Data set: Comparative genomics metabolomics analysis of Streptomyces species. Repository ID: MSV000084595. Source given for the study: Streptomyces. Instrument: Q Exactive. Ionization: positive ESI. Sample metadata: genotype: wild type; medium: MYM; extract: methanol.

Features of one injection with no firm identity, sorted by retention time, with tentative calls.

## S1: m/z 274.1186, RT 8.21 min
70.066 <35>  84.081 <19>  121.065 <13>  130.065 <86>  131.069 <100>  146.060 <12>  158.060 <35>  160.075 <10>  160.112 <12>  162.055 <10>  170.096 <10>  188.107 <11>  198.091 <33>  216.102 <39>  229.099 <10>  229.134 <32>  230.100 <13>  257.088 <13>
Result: Assigned ions: 216.102 C13H14NO2+, 198.091 C13H12NO+, 158.060 C10H8NO+, 130.065 C9H8N+, 84.081 C5H10N+, 70.066 C4H8N+. Tentative composition C14H16N3O3+.

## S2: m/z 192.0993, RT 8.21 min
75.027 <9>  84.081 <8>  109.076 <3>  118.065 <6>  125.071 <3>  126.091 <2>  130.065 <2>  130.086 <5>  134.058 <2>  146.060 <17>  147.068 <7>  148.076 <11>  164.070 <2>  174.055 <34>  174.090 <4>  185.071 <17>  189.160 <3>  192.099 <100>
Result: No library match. No confident formula. Mass differences fit H2O to 174.090. Low-mass fragments fit 148.076 C9H10NO+, 130.086 C6H12NO2+, 126.091 C7H12NO+, 125.071 C6H9N2O+, 118.065 C8H8N+, 84.081 C5H10N+.

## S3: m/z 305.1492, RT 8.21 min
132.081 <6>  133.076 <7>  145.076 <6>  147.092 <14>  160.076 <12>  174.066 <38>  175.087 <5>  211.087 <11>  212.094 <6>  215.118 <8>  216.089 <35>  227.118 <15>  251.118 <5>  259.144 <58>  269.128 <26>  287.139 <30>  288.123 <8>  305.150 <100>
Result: Tentative composition C16H21N2O4+. A better scan would help confirm this.
Chance of each structure: CNC(CCC(=O)O)C(=O)NC(Cc1ccccc1)C(=O)OC as [M+H-H2O]+ (0.07); COC(=O)C(Cc1ccccc1)NC(=O)C1CCCN1C=O as [M+H]+ (0.06); COC(=O)C(Cc1ccccc1)NC(=O)C1CCC(=O)N1C as [M+H]+ (in silico) (0.04); something else (0.83)

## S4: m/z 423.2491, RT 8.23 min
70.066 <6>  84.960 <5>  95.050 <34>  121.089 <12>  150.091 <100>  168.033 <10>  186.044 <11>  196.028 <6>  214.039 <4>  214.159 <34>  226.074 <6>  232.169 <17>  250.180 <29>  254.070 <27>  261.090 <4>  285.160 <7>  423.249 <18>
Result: Fragment formulas: 214.159 C15H20N+, 150.091 C9H12NO+. Tentative composition C22H35N2O6+.

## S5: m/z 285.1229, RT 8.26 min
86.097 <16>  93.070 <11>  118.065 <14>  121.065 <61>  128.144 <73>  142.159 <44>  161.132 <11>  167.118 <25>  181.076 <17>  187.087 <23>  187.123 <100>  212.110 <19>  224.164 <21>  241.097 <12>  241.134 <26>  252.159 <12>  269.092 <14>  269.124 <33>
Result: Tentative composition C16H17N2O3+. A better scan would help confirm this.
Chance of each structure for C16H16N2O3 [M+H]+: Fusarindole D, O=C(CCC(O)CO)c1nccc2c1[nH]c1ccccc12 (0.26); Fusarindole E, O=C(c1nccc2c1[nH]c1ccccc12)C(O)CCCO (0.05); something else (0.69)

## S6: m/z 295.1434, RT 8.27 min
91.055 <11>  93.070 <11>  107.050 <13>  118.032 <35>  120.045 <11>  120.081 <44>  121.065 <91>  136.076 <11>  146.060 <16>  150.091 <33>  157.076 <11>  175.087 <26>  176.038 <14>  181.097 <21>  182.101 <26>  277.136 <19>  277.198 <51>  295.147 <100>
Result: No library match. No confident formula. Low-mass fragments fit 157.076 C10H9N2+, 150.091 C9H12NO+, 136.076 C8H10NO+, 121.065 C8H9O+, 120.081 C8H10N+, 107.050 C7H7O+, 93.070 C7H9+, 91.055 C7H7+.

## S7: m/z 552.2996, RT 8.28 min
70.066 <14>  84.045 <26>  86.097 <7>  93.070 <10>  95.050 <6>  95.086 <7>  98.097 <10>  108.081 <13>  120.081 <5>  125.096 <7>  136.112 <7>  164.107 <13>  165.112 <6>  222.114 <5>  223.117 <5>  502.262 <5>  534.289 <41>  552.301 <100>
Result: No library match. No confident formula. Mass differences fit H2O to 534.289. Low-mass fragments fit 164.107 C10H14NO+, 108.081 C7H10N+, 98.097 C6H12N+, 95.086 C7H11+, 93.070 C7H9+, 86.097 C5H12N+, 84.045 C4H6NO+, 70.066 C4H8N+.

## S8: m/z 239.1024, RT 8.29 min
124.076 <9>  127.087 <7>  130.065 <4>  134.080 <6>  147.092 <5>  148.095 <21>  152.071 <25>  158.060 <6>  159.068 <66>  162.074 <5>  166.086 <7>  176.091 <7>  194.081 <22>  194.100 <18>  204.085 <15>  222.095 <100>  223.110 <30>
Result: Composition C11H15N2O4+; not identified further. A better scan would help confirm this. Much of the strong signal is not assigned to this ion.

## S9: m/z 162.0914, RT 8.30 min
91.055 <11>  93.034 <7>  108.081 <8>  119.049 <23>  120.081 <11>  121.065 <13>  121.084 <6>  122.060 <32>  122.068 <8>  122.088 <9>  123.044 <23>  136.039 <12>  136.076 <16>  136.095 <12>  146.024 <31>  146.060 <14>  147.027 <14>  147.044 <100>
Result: Assigned ions: 122.060 C7H8NO+, 119.049 C8H7O+. Tentative composition C10H12NO+. Much of the strong signal is not assigned to this ion.

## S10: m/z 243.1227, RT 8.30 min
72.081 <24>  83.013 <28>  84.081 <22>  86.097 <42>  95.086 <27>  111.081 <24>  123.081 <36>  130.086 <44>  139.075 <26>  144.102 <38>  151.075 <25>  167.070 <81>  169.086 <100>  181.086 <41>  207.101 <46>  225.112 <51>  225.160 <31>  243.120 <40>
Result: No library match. No confident formula. Mass differences fit H2O to 225.112, 2 H2O to 207.101, C5H8O4 to 111.081. Low-mass fragments fit 123.081 C8H11O+, 111.081 C7H11O+, 95.086 C7H11+, 86.097 C5H12N+, 84.081 C5H10N+, 83.013 C4H3O2+, 72.081 C4H10N+.

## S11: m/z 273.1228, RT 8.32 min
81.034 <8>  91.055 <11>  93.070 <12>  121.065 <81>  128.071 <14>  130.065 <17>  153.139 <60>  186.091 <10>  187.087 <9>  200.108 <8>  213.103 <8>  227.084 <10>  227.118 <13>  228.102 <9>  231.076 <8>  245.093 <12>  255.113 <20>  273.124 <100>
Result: Likely formula C15H16N2O3 ([M+H]+, ion C15H17N2O3+). A better scan would help confirm this.

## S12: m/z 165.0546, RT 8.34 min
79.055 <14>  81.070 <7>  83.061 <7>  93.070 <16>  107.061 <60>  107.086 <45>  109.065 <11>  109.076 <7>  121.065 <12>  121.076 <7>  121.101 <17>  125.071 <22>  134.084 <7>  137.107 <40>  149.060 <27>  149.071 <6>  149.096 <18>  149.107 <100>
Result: Tentative composition C9H9O3+. A better scan would help confirm this. Much of the strong signal is not assigned to this ion.

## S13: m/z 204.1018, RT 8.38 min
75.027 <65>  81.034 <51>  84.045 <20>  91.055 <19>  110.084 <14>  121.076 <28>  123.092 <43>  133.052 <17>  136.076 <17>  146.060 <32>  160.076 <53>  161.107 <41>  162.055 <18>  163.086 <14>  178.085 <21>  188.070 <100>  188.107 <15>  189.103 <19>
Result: Fragment formulas: 188.070 C11H10NO2+, 160.076 C10H10NO+, 81.034 C5H5O+. Tentative composition C12H14NO2+.

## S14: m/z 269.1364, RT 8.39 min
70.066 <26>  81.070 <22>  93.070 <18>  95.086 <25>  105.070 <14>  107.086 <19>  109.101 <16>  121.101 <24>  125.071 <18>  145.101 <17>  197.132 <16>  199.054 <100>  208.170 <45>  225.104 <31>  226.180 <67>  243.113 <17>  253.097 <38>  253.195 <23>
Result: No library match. No confident formula. Low-mass fragments fit 145.101 C11H13+, 125.071 C6H9N2O+, 109.101 C8H13+, 107.086 C8H11+, 95.086 C7H11+, 93.070 C7H9+, 81.070 C6H9+, 70.066 C4H8N+.

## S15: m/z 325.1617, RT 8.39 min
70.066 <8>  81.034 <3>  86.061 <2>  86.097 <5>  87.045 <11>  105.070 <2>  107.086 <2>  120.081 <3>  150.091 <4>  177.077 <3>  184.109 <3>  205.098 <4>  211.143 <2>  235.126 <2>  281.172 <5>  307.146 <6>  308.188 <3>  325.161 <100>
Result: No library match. No confident formula. Mass differences fit CO2 to 281.172. Low-mass fragments fit 120.081 C8H10N+, 107.086 C8H11+, 105.070 C8H9+, 87.045 C4H7O2+, 86.097 C5H12N+, 86.061 C4H8NO+, 81.034 C5H5O+.
